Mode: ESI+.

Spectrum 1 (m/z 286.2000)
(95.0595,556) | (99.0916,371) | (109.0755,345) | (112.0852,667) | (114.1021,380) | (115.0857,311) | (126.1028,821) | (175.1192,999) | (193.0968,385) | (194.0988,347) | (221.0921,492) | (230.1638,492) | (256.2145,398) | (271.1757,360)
Low-mass fragments fit 99.0916 C5H11N2+. No confident formula. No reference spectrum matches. Elutes at 2.9 min.

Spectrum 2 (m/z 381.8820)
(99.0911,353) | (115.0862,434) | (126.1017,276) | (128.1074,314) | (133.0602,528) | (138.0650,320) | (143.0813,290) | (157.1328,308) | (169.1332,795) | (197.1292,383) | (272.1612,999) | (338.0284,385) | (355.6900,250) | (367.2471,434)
Low-mass fragments fit 115.0862 C5H11N2O+, 99.0911 C5H11N2+. No confident formula. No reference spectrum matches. Elutes at 3.6 min.

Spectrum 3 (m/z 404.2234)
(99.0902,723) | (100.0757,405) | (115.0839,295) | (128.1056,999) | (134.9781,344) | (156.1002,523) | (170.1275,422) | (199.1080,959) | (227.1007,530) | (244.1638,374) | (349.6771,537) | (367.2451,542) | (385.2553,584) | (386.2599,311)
Low-mass fragments fit 99.0902 C5H11N2+. No confident formula. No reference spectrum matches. Elutes at 3.6 min.

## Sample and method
Organism: Photorhabdus or Xenorhabdus
MS platform: impact
Preparation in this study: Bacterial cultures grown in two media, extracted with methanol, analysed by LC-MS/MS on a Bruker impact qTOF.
Method: Bruker impact qTOF LC-MS/MS
Extract: methanol
Material: bacterial culture extract
Data set: PhotoXeno Thai screen
